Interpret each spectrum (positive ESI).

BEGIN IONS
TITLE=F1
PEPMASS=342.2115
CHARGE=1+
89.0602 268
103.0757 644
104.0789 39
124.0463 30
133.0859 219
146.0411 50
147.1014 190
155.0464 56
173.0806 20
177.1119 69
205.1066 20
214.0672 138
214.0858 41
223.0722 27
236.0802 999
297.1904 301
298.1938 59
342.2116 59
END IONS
C14H32NO8+; most likely C14H28O8 as [M+NH4]+. No structure assigned. This scan alone may not settle the call. Retention time: 2.5 min.
Structure candidates for C14H28O8 [M+NH4]+, most likely first: 24% COCCOCCOCCOCCOCCOCCOC=O | 76% other

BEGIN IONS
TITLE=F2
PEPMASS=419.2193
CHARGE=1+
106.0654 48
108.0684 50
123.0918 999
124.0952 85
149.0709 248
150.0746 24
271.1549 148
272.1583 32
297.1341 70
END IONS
[M+H]+ of C23H26N6O2; a weak lead is Cc1ccc(NC(=O)NC(C)c2ccccn2)cc1NC(=O)NC(C)c1ccccn1 or something close to it. Class: Benzene and substituted derivatives. Retention time: 2.5 min.

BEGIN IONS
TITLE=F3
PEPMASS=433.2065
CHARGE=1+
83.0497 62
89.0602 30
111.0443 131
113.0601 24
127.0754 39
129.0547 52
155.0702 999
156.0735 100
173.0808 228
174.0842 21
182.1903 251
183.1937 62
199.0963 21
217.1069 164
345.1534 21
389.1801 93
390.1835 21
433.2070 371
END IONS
[M+H]+ of C20H32O10; best candidate, uncertain: 1,4,7,14,17,20-hexaoxacyclohexacosane-8,13,21,26-tetrone, O=C1CCCCC(=O)OCCOCCOC(=O)CCCCC(=O)OCCOCCO1. Retention time: 2.5 min.
Structure candidates for C20H32O10 [M+H]+, most likely first: 66% 1,4,7,14,17,20-hexaoxacyclohexacosane-8,13,21,26-tetrone, O=C1CCCCC(=O)OCCOCCOC(=O)CCCCC(=O)OCCOCCO1 | 34% other

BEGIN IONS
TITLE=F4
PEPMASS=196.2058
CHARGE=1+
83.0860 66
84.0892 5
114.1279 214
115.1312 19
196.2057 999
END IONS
Likely N,N-Dicyclohexylmethylamine, CN(C1CCCCC1)C1CCCCC1 (C13H25N, [M+H]+). Class: Organonitrogen compounds. Retention time: 2.5 min.
Structure candidates for C13H25N [M+H]+, most likely first: 88% N,N-Dicyclohexylmethylamine, CN(C1CCCCC1)C1CCCCC1 | 5% N-hept-6-enylcyclohexanamine, C=CCCCCCNC1CCCCC1 | 7% other

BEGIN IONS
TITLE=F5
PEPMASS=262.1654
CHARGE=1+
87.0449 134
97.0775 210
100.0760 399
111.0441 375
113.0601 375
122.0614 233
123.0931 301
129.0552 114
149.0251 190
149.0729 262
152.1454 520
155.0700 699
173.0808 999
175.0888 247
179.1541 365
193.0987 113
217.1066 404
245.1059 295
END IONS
Ion formula probably C12H24NO5+. Retention time: 2.6 min.

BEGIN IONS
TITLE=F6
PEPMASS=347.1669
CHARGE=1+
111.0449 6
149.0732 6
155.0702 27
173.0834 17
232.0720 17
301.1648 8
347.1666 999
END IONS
C14H28NaO8+; most likely C14H28O8 as [M+Na]+. No structure assigned. This ion alone may not settle the call. Retention time: 2.6 min.

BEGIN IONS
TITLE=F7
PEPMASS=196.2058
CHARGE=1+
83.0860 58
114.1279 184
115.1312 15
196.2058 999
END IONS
Likely N,N-Dicyclohexylmethylamine, CN(C1CCCCC1)C1CCCCC1 (C13H25N, [M+H]+). Class: Organonitrogen compounds. Retention time: 2.6 min.
Structure candidates for C13H25N [M+H]+, most likely first: 88% N,N-Dicyclohexylmethylamine, CN(C1CCCCC1)C1CCCCC1 | 5% N-hept-6-enylcyclohexanamine, C=CCCCCCNC1CCCCC1 | 7% other

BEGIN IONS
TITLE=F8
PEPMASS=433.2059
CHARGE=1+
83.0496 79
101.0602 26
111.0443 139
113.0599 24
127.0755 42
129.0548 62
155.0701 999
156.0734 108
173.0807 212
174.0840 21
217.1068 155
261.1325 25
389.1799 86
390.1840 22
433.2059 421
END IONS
[M+H]+ of C20H32O10; best candidate, uncertain: 1,4,7,14,17,20-hexaoxacyclohexacosane-8,13,21,26-tetrone, O=C1CCCCC(=O)OCCOCCOC(=O)CCCCC(=O)OCCOCCO1. Retention time: 2.6 min.
Structure candidates for C20H32O10 [M+H]+, most likely first: 67% 1,4,7,14,17,20-hexaoxacyclohexacosane-8,13,21,26-tetrone, O=C1CCCCC(=O)OCCOCCOC(=O)CCCCC(=O)OCCOCCO1 | 33% other

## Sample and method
Sample origin: Homo sapiens
MS platform: Q Exactive
Preparation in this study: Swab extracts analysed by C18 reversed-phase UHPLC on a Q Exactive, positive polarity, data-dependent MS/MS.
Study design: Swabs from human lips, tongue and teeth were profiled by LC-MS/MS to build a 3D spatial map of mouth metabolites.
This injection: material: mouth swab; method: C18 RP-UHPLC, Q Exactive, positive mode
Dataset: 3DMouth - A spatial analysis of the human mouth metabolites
